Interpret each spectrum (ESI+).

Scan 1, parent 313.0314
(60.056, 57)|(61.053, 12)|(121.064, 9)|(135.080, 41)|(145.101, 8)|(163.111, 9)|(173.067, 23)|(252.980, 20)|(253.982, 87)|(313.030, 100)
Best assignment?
No annotation. It comes off at 102 s.

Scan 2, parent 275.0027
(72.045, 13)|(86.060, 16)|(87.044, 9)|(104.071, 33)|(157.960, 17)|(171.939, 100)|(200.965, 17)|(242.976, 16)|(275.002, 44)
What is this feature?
[M+H]+ of C9H11BrN2O3; best candidate, uncertain: methyl 3-[(4-bromo-1H-pyrrole-2-carbonyl)amino]propanoate, COC(=O)CCNC(=O)c1cc(Br)c[nH]1. Likely class: Carboxylic acids and derivatives. (p = 0.70). It comes off at 103 s.
Candidates for C9H11BrN2O3 [M+H]+, with the chance of each: 0.70 methyl 3-[(4-bromo-1H-pyrrole-2-carbonyl)amino]propanoate, COC(=O)CCNC(=O)c1cc(Br)c[nH]1; 0.30 none of these
Peaks: m/z 72.045 C3H6NO+; m/z 86.060 C4H8NO+; m/z 87.044 C4H7O2+; m/z 104.071 C4H10NO2+; m/z 157.960 C5H5BrN+; m/z 171.939 C5H3BrNO+; m/z 242.976 C8H8BrN2O2+ (CH4O lost); m/z 275.002 C9H12BrN2O3+ (precursor)

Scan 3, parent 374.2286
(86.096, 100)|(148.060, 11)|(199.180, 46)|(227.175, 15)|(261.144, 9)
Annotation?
[M+H]+ of C17H31N3O6; a weak lead is Ile-Leu-Glu, CCC(C)C(N)C(=O)NC(CC(C)C)C(=O)NC(CCC(=O)O)C(=O)O or something close to it. (p = 0.51). It comes off at 106 s.
Candidates for C17H31N3O6 [M+H]+, with the chance of each: 0.06 Ile-Ile-Glu, CCC(C)C(N)C(=O)NC(C(=O)NC(CCC(=O)O)C(=O)O)C(C)CC; 0.06 Leu-Leu-Glu, CC(C)CC(N)C(=O)NC(CC(C)C)C(=O)NC(CCC(=O)O)C(=O)O; 0.05 Ile-Leu-Glu, CCC(C)C(N)C(=O)NC(CC(C)C)C(=O)NC(CCC(=O)O)C(=O)O; 0.83 none of these
Peaks: m/z 86.096 C5H12N+; m/z 148.060 C5H10NO4+; m/z 199.180 C11H23N2O+; m/z 227.175 C12H23N2O2+; m/z 261.144 C11H21N2O5+

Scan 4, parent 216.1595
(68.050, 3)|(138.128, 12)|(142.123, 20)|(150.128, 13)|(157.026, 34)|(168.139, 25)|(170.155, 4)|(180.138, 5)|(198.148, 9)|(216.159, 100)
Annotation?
Ion formula C11H22NO3+; adduct and structure open. (p = 0.98). It comes off at 108 s.
Peaks: m/z 68.050 C4H6N+; m/z 138.128 C9H16N+ (C2H6O3 lost); m/z 142.123 C8H16NO+ (C3H6O2 lost); m/z 150.128 C10H16N+ (CH6O3 lost); m/z 168.139 C10H18NO+ (CH4O2 lost); m/z 170.155 C10H20NO+ (CH2O2 lost); m/z 180.138 C11H18NO+ (2 H2O lost); m/z 198.148 C11H20NO2+ (H2O lost); m/z 216.159 C11H22NO3+ (precursor)

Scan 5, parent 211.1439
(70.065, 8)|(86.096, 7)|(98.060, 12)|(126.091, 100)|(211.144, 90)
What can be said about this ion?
[M+H]+ of C11H18N2O2; best candidate, uncertain: 1-[3-(2-oxopyrrolidin-1-yl)propyl]pyrrolidin-2-one, O=C1CCCN1CCCN1CCCC1=O. (p = 0.60). It comes off at 114 s.
Candidates for C11H18N2O2 [M+H]+, with the chance of each: 0.60 1-[3-(2-oxopyrrolidin-1-yl)propyl]pyrrolidin-2-one, O=C1CCCN1CCCN1CCCC1=O; 0.40 none of these
Peaks: m/z 70.065 C4H8N+; m/z 86.096 C5H12N+; m/z 98.060 C5H8NO+; m/z 126.091 C7H12NO+ (C4H7NO lost); m/z 211.144 C11H19N2O2+ (precursor)

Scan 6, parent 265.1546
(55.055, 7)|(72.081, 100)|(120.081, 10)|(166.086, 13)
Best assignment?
[M+H]+ of C14H20N2O3; probably Valylphenylalanine, CC(C)C(N)C(=O)NC(Cc1ccccc1)C(=O)O or a near isomer. Likely class: Carboxylic acids and derivatives. (p = 0.77). It comes off at 117 s.
Candidates for C14H20N2O3 [M+H]+, with the chance of each: 0.77 Valylphenylalanine, CC(C)C(N)C(=O)NC(Cc1ccccc1)C(=O)O; 0.23 none of these
Peaks: m/z 55.055 C4H7+; m/z 72.081 C4H10N+; m/z 120.081 C8H10N+; m/z 166.086 C9H12NO2+ (C5H9NO lost)

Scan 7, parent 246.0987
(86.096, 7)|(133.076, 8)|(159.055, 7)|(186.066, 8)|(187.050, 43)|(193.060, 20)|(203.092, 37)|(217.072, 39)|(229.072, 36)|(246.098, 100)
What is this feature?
[M+H]+ of C11H11N5O2; best candidate, uncertain: N=C1NC(=O)C(=C2CCNC(=O)c3[nH]ccc32)N1. (p = 0.59). It comes off at 122 s.
Candidates for C11H11N5O2 [M+H]+, with the chance of each: 0.59 N=C1NC(=O)C(=C2CCNC(=O)c3[nH]ccc32)N1; 0.06 NC1=NC(=C2CNC(=O)c3[nH]ccc3C2)C(=O)N1; 0.35 none of these
Peaks: m/z 133.076 C8H9N2+; m/z 159.055 C9H7N2O+ (C2H5N3O lost); m/z 186.066 C10H8N3O+ (CH4N2O lost); m/z 187.050 C10H7N2O2+ (CH5N3 lost); m/z 193.060 C7H7N5O2+•; m/z 203.092 C10H11N4O+ (HNCO lost); m/z 217.072 C10H9N4O2+ (CH3N lost); m/z 229.072 C11H9N4O2+ (NH3 lost); m/z 246.098 C11H12N5O2+ (precursor)

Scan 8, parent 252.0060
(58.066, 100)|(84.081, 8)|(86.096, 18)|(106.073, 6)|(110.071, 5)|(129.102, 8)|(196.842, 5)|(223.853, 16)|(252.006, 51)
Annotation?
No confident match or formula. It comes off at 122 s.

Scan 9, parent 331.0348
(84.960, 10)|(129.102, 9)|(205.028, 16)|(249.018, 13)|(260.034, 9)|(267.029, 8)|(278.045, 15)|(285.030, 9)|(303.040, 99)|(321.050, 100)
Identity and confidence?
Mass differences fit CO to 303.040. Small ions: 129.102 C6H13N2O+. It comes off at 123 s.

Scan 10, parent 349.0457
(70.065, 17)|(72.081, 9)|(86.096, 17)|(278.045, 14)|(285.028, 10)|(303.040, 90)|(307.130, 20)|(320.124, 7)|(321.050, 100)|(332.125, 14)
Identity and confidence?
Mass differences fit CO to 321.050, CH2O2 to 303.040. Small ions: 86.096 C5H12N+, 72.081 C4H10N+, 70.065 C4H8N+. Possible markers: 86.096 (leucine or isoleucine immonium), 70.065 (proline immonium). Ranked ion formulas (unconfirmed): C10H13N4O8S+ (69% of fragment height). It comes off at 124 s.

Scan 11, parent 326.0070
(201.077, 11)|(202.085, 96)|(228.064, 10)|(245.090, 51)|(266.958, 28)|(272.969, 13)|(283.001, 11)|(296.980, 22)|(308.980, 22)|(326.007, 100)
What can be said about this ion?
Mass differences fit NH3 to 308.980, HNCO to 283.001. It comes off at 124 s.

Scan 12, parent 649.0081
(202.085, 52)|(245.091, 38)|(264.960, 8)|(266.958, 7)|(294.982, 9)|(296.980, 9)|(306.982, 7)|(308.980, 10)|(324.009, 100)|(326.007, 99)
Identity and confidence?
Ion formula probably C22H21Br2N10O4+. The selected precursor is its M+2 isotope peak. (p = 0.79). It comes off at 125 s.

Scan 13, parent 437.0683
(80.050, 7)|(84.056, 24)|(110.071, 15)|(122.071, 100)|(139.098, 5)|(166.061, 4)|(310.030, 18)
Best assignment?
Small ions: 122.071 C6H8N3+, 110.071 C5H8N3+, 84.056 C3H6N3+, 80.050 C5H6N+. Possible markers: 110.071 (histidine immonium). Ranked ion formulas (unconfirmed): C18H18ClN4O5S+ (97% of fragment height). It comes off at 125 s.

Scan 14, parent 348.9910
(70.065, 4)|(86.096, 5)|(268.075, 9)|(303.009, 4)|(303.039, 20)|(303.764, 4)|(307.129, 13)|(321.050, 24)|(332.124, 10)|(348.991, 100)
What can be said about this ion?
Small ions: 86.096 C5H12N+, 70.065 C4H8N+. Possible markers: 86.096 (leucine or isoleucine immonium), 70.065 (proline immonium). It comes off at 126 s.

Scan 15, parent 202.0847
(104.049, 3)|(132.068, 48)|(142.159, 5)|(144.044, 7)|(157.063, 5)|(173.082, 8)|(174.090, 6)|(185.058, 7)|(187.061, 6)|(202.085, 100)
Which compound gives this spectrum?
Mass differences fit NH3 to 185.058, CO to 174.090, CH3NO to 157.063. Small ions: 173.082 C9H9N4+, 104.049 C7H6N+. It comes off at 126 s.

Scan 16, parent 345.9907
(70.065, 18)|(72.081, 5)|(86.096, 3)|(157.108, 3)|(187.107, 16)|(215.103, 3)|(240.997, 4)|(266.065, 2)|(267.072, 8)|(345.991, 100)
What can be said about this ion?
Ion formula probably C11H10BrN5NaO2+. Another ion of the same compound would help confirm this. It comes off at 130 s.

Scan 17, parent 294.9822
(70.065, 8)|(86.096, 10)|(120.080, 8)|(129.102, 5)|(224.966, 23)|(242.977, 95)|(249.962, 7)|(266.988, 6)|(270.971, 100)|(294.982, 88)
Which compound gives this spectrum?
Reads as inorganic or metal-containing ion. (p = 0.80). It comes off at 131 s.

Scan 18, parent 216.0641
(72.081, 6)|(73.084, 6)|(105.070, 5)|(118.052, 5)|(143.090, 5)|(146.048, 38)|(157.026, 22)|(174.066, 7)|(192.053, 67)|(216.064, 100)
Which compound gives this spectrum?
Small ions: 105.070 C8H9+, 72.081 C4H10N+. It comes off at 132 s.

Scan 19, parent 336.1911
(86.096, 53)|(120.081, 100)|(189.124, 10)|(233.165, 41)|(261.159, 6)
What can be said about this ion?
[M+H]+ of C17H25N3O4; a weak lead is Phe-Leu-Gly, CC(C)CC(NC(=O)C(N)Cc1ccccc1)C(=O)NCC(=O)O or something close to it. (p = 0.52). It comes off at 136 s.
Peaks: m/z 86.096 C5H12N+; m/z 120.081 C8H10N+; m/z 189.124 C8H17N2O3+; m/z 233.165 C14H21N2O+; m/z 261.159 C15H21N2O2+ (C2H5NO2 lost)

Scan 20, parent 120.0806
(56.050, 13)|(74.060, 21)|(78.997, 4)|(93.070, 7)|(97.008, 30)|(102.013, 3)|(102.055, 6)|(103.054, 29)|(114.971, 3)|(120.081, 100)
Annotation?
Ion formula C8H10N+; adduct and structure open. It comes off at 140 s.

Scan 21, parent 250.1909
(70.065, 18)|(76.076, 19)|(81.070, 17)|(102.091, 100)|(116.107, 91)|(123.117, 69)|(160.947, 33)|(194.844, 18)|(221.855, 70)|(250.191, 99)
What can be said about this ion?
Small ions: 123.117 C9H15+, 116.107 C6H14NO+, 102.091 C5H12NO+, 81.070 C6H9+, 76.076 C3H10NO+, 70.065 C4H8N+. Possible markers: 70.065 (proline immonium). It comes off at 143 s.

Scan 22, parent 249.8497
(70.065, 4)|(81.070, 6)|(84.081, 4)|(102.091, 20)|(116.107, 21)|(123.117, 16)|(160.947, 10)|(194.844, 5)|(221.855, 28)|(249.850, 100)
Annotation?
Ion formula C5H2Br2NO+; adduct and structure open. A better scan would help confirm this. It comes off at 143 s.

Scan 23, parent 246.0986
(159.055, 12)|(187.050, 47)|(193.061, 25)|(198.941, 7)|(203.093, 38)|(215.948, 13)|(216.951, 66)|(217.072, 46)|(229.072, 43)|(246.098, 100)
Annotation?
Ion formula C11H12N5O2+; adduct and structure open. (p = 1.00). It comes off at 145 s.
Peaks: m/z 159.055 C9H7N2O+ (C2H5N3O lost); m/z 187.050 C10H7N2O2+ (CH5N3 lost); m/z 203.093 C10H11N4O+ (HNCO lost); m/z 217.072 C10H9N4O2+ (CH3N lost); m/z 229.072 C11H9N4O2+ (NH3 lost); m/z 246.098 C11H12N5O2+ (precursor)

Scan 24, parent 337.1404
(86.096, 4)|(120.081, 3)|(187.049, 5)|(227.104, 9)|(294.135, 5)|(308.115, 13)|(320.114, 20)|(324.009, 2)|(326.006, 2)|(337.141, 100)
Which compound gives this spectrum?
Mass differences fit NH3 to 320.114, HNCO to 294.135. Small ions: 120.081 C8H10N+, 86.096 C5H12N+. Possible markers: 86.096 (leucine or isoleucine immonium). It comes off at 145 s.

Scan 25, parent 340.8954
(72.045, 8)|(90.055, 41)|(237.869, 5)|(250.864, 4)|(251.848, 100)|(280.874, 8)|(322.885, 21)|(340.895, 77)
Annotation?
Mass differences fit H2O to 322.885. Small ions: 90.055 C3H8NO2+, 72.045 C3H6NO+. It comes off at 146 s.

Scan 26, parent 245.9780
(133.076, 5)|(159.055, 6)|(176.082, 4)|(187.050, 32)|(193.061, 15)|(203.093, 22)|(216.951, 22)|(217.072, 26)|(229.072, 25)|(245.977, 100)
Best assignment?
No confident match or formula. It comes off at 146 s.

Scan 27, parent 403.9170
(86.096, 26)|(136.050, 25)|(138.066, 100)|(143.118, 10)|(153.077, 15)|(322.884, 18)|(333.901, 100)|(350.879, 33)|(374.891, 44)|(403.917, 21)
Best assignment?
Small ions: 153.077 C6H9N4O+, 143.118 C7H15N2O+, 138.066 C6H8N3O+, 86.096 C5H12N+. Possible markers: 86.096 (leucine or isoleucine immonium). It comes off at 147 s.

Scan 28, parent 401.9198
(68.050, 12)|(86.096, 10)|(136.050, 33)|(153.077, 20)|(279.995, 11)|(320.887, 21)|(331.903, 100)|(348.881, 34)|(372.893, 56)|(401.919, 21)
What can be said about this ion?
C11H10Br2N5O2+; most likely C11H9Br2N5O2 as [M+H]+. No structure assigned. A better scan would help confirm this. (p = 0.74). It comes off at 147 s.
Candidates for C11H9Br2N5O2 [M+H]+, with the chance of each: 0.17 N=C1NC(=O)C(=C2CCNC(=O)c3[nH]c(Br)c(Br)c32)N1; 0.05 Nc1nc(O)c(C2=CCNC(=O)c3[nH]c(Br)c(Br)c32)[nH]1; 0.78 none of these
Peaks: m/z 68.050 C4H6N+; m/z 136.050 C6H6N3O+; m/z 153.077 C6H9N4O+; m/z 279.995 C10H9BrN4O+•; m/z 320.887 C8H7Br2N2O2+ (C3H3N3 lost); m/z 331.903 C9H8Br2N3O+ (C2H2N2O lost); m/z 348.881 C7H5Br2N5O2+•; m/z 372.893 C10H7Br2N4O2+ (CH3N lost); m/z 401.919 C11H10Br2N5O2+ (precursor)

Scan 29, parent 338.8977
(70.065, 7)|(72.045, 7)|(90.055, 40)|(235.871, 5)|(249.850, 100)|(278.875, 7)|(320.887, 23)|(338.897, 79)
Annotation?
Ion formula probably C8H9Br2N2O3+. (p = 0.63). It comes off at 147 s.
Candidates for C8H8Br2N2O3 [M+H]+, with the chance of each: 0.22 3-[(4,5-dibromo-1H-pyrrole-2-carbonyl)amino]propanoic acid, O=C(O)CCNC(=O)c1cc(Br)c(Br)[nH]1; 0.07 O=C(O)CCNC(=O)c1[nH]cc(Br)c1Br (in silico); 0.71 none of these
Peaks: m/z 70.065 C4H8N+; m/z 72.045 C3H6NO+; m/z 90.055 C3H8NO2+; m/z 235.871 C5H4Br2N+; m/z 249.850 C5H2Br2NO+ (C3H7NO2 lost); m/z 320.887 C8H7Br2N2O2+ (H2O lost); m/z 338.897 C8H9Br2N2O3+ (precursor)

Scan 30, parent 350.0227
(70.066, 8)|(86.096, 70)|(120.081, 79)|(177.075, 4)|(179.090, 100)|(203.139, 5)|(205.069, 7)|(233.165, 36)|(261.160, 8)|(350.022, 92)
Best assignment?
C11H14BrN5NaO2+; most likely C11H14BrN5O2 as [M+Na]+. No structure assigned. Another ion of the same compound would help confirm this. (p = 0.85). It comes off at 148 s.
Peaks: m/z 70.066 C4H8N+; m/z 86.096 C5H12N+; m/z 120.081 C8H10N+; m/z 177.075 C6H10N4NaO+; m/z 179.090 C6H12N4NaO+; m/z 205.069 C7H10N4NaO2+; m/z 350.022 C11H14BrN5NaO2+ (precursor)

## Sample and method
Source given for the study: environmental samples
Instrument: Q Exactive
This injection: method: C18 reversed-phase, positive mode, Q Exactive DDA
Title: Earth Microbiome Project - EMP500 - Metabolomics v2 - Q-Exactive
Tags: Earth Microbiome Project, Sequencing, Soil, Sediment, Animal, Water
